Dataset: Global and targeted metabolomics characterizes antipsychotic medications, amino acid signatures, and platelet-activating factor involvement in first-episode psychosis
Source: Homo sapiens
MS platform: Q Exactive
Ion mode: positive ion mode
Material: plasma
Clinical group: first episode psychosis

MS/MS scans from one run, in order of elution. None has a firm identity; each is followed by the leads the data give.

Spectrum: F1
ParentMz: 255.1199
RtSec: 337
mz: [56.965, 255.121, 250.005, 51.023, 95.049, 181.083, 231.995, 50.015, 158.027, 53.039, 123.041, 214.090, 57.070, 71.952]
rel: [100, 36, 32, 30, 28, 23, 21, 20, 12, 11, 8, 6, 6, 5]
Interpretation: By mass alone: 57.070 C4H9+, 53.039 C4H5+, 51.023 C4H3+.

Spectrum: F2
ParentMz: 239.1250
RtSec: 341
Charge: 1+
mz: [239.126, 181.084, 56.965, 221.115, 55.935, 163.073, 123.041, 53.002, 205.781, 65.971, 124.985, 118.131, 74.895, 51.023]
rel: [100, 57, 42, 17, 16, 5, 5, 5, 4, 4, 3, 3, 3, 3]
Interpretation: Ion C11H20NaO4+, likely [M+Na]+ of C11H20O4; structure open. Confidence 0.89.
Annotated peaks: 239.126 = C11H20NaO4+ precursor; 221.115 = C11H18NaO3+ (loss of H2O); 181.084 = C8H14NaO3+ (loss of C3H6O); 163.073 = C8H12NaO2+ (loss of C3H8O2); 124.985 = C3H2NaO4+ (loss of C8H18); 123.041 = C5H8NaO2+ (loss of C6H12O2); 53.002 = C3HO+ (loss of C8H19NaO3); 51.023 = C4H3+ (loss of C7H17NaO4)

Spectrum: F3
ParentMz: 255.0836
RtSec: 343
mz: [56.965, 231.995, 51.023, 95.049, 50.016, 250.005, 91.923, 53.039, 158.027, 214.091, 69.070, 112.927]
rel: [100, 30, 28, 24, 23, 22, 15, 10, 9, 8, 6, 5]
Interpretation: By mass alone: 95.049 C6H7O+, 69.070 C5H9+, 53.039 C4H5+, 51.023 C4H3+.

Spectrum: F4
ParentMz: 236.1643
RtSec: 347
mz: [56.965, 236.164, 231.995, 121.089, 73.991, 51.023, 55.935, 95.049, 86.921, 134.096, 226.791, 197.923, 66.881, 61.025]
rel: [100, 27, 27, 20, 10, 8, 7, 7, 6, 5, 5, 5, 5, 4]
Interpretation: Ion formula probably C14H22NO2+. The call may need more than this one scan. Some main peaks are unassigned, so the spectrum may be mixed.

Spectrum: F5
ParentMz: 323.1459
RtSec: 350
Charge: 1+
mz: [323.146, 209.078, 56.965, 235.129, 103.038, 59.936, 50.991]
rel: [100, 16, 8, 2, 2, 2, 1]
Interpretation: Ion formula probably C15H24NaO6+. Confidence 0.50.
Annotated peaks: 323.146 = C15H24NaO6+ precursor; 209.078 = C9H14NaO4+ (loss of C6H10O2); 103.038 = C4H7O3+

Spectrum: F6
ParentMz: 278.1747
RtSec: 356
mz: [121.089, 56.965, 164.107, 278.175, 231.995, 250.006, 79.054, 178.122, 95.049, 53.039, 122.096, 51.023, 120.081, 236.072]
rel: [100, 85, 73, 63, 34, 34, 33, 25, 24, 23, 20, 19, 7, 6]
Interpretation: By mass alone: 122.096 C8H12N+, 120.081 C8H10N+, 95.049 C6H7O+, 79.054 C6H7+, 53.039 C4H5+, 51.023 C4H3+.

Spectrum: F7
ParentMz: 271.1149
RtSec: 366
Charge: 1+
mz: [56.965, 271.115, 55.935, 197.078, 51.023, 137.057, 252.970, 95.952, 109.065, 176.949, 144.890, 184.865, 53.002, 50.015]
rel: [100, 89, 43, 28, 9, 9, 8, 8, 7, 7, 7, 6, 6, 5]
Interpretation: Ion formula probably C11H20NaO6+. Some main peaks are unassigned, so the spectrum may be mixed.

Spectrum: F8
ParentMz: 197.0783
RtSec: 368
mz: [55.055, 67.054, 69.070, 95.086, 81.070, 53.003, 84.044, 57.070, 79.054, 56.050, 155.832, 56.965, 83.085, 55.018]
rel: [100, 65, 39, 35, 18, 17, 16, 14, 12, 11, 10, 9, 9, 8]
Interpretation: Ion formula probably C8H14NaO4+. Confidence 0.52.
Annotated peaks: 95.086 = C7H11+ (loss of CH3NaO4); 83.085 = C6H11+ (loss of C2H3NaO4); 81.070 = C6H9+ (loss of C2H5NaO4); 79.054 = C6H7+ (loss of C2H7NaO4); 69.070 = C5H9+ (loss of C3H5NaO4); 67.054 = C5H7+ (loss of C3H7NaO4); 57.070 = C4H9+ (loss of C4H5NaO4); 55.055 = C4H7+ (loss of C4H7NaO4); 55.018 = C3H3O+ (loss of C5H11NaO3); 53.003 = C3HO+ (loss of C5H13NaO3)
Ranked candidates for C8H14O4 [M+Na]+: Suberic acid, O=C(O)CCCCCCC(=O)O 20%; something else 80%
